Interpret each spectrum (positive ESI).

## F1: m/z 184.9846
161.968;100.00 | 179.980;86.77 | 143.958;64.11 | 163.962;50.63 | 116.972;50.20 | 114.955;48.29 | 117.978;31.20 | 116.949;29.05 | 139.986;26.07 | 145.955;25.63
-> Likely inorganic or metal-containing ion. This scan alone may not settle the call. RT = 599 s

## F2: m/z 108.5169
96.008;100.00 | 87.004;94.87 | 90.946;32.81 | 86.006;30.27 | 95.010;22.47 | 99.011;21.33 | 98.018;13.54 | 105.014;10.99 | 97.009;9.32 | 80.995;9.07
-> Not annotated. RT = 601 s

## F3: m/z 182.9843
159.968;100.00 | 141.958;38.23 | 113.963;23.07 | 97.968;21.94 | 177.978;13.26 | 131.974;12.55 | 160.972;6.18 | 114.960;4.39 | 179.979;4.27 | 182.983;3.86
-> Likely inorganic or metal-containing ion. RT = 601 s

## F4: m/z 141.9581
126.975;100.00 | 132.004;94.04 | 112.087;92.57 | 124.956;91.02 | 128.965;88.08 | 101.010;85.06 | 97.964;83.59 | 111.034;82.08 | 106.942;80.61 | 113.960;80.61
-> Likely inorganic or metal-containing ion. This scan alone may not settle the call. RT = 601 s

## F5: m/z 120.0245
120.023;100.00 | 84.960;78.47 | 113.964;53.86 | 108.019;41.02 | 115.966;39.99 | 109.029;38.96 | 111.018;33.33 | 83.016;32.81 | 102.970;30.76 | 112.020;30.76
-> Likely inorganic or metal-containing ion. RT = 601 s

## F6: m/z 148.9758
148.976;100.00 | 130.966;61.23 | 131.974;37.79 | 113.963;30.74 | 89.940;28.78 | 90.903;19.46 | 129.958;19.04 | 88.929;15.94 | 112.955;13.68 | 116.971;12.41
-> Likely inorganic or metal-containing ion. RT = 601 s

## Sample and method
Source: Homo sapiens
Instrument: maXis
Study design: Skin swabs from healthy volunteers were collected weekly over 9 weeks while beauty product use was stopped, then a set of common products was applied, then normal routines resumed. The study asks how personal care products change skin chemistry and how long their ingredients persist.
This injection: time: week 8.5; method: C18 positive ESI, maXis Q-TOF; clinical group: healthy; material: skin swab, Armpit; treatment: personal products resumed
Data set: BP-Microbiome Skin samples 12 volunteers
